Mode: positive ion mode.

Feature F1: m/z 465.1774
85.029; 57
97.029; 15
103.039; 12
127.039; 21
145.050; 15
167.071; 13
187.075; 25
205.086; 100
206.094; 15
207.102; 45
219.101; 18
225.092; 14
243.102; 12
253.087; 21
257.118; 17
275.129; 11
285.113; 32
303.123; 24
Tentative composition C23H29O10+. Elutes at 155 s.
Annotated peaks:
m/z 85.029 C4H5O2+
m/z 97.029 C5H5O2+
m/z 103.039 C4H7O3+
m/z 127.039 C6H7O3+
m/z 145.050 C6H9O4+
m/z 167.071 C9H11O3+
m/z 187.075 C12H11O2+
m/z 205.086 C12H13O3+
m/z 206.094 C12H14O3+•
m/z 207.102 C12H15O3+
m/z 219.101 C13H15O3+
m/z 225.092 C15H13O2+
m/z 243.102 C15H15O3+
m/z 253.087 C16H13O3+
m/z 257.118 C16H17O3+
m/z 275.129 C16H19O4+
m/z 285.113 C17H17O4+
m/z 303.123 C17H19O5+

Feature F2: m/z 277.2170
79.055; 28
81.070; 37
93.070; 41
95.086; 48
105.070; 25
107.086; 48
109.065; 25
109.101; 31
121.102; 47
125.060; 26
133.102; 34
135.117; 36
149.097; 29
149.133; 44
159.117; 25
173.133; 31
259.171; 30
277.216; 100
Ion formula C18H29O2+; adduct and structure open. This scan alone may not settle the call. Elutes at 217 s.
Annotated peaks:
m/z 79.055 C6H7+
m/z 81.070 C6H9+
m/z 93.070 C7H9+
m/z 95.086 C7H11+
m/z 105.070 C8H9+
m/z 107.086 C8H11+
m/z 109.065 C7H9O+
m/z 109.101 C8H13+
m/z 121.102 C9H13+
m/z 125.060 C7H9O2+
m/z 133.102 C10H13+
m/z 135.117 C10H15+
m/z 149.097 C10H13O+
m/z 149.133 C11H17+
m/z 159.117 C12H15+
m/z 173.133 C13H17+
m/z 277.216 C18H29O2+ (precursor)

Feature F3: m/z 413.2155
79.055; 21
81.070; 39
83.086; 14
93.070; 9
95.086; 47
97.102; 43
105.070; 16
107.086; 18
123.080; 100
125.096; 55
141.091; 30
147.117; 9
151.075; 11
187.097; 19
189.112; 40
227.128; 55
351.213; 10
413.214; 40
Fragments with one fitting formula: 147.117 C11H15+, 141.091 C8H13O2+, 125.096 C8H13O+, 123.080 C8H11O+, 107.086 C8H11+, 105.070 C8H9+, 97.102 C7H13+, 95.086 C7H11+, 93.070 C7H9+, 83.086 C6H11+, 81.070 C6H9+, 79.055 C6H7+. Ranked ion formulas (unconfirmed): C19H34NaO8+ 0.16. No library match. Elutes at 228 s.

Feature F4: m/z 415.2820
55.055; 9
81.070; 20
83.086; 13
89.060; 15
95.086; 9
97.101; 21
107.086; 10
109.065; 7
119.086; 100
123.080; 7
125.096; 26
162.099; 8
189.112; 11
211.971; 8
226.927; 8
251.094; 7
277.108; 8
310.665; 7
Fragments with one fitting formula: 125.096 C8H13O+, 119.086 C9H11+, 109.065 C7H9O+, 107.086 C8H11+, 97.101 C7H13+, 95.086 C7H11+, 89.060 C4H9O2+, 83.086 C6H11+, 81.070 C6H9+, 55.055 C4H7+. Ranked ion formulas (unconfirmed): C24H40NaO4+ 0.27. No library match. Elutes at 288 s.

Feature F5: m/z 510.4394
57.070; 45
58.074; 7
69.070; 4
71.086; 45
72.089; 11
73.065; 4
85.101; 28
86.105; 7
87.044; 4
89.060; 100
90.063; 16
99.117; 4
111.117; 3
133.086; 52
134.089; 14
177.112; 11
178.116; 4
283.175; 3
[M+NH4]+ of C27H56O7; a weak lead is CCCCCCCCCCCCCCCOCCOCCOCCOCCOCCOCCO or something close to it. Elutes at 351 s.
Annotated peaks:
m/z 57.070 C4H9+
m/z 69.070 C5H9+
m/z 71.086 C5H11+
m/z 85.101 C6H13+
Ranked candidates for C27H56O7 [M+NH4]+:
0.63 CCCCCCCCCCCCCCCOCCOCCOCCOCCOCCOCCO
0.37 other

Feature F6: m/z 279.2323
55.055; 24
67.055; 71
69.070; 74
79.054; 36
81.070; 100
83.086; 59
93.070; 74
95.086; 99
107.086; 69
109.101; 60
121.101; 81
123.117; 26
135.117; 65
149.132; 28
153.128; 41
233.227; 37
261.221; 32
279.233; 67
A weak lead: FA 18:2;O, C18H32O3, [M+H-H2O]+. Elutes at 397 s.
Annotated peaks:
m/z 55.055 C4H7+
m/z 67.055 C5H7+
m/z 69.070 C5H9+
m/z 79.054 C6H7+
m/z 81.070 C6H9+
m/z 83.086 C6H11+
m/z 93.070 C7H9+
m/z 95.086 C7H11+
m/z 107.086 C8H11+
m/z 109.101 C8H13+
m/z 121.101 C9H13+
m/z 123.117 C9H15+
m/z 135.117 C10H15+
m/z 149.132 C11H17+
m/z 153.128 C10H17O+
m/z 233.227 C17H29+ loss of CH2O2
m/z 261.221 C18H29O+ loss of H2O
m/z 279.233 C18H31O2+ (precursor)

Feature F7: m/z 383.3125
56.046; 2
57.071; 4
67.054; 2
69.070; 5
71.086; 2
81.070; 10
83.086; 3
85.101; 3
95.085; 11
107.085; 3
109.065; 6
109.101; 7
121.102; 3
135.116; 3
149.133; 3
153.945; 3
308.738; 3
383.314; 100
Fragments with one fitting formula: 149.133 C11H17+, 121.102 C9H13+, 109.101 C8H13+, 109.065 C7H9O+, 107.085 C8H11+, 95.085 C7H11+, 85.101 C6H13+, 83.086 C6H11+, 81.070 C6H9+, 71.086 C5H11+, 69.070 C5H9+, 67.054 C5H7+, 57.071 C4H9+. No confident formula. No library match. Elutes at 407 s.

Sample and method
Sample origin: Homo sapiens
Mass spectrometer: Q Exactive
Study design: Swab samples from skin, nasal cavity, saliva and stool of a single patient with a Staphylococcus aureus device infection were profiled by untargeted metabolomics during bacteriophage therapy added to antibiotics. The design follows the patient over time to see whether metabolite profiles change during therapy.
Clinical group: Staphylococcus aureus device infection
Material: skin swab
Method: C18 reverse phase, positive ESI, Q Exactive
Treatment: bacteriophage therapy with antibiotics
Extract: ethanol-water (1:1)
Time: day 19
Project: Bacteriophage
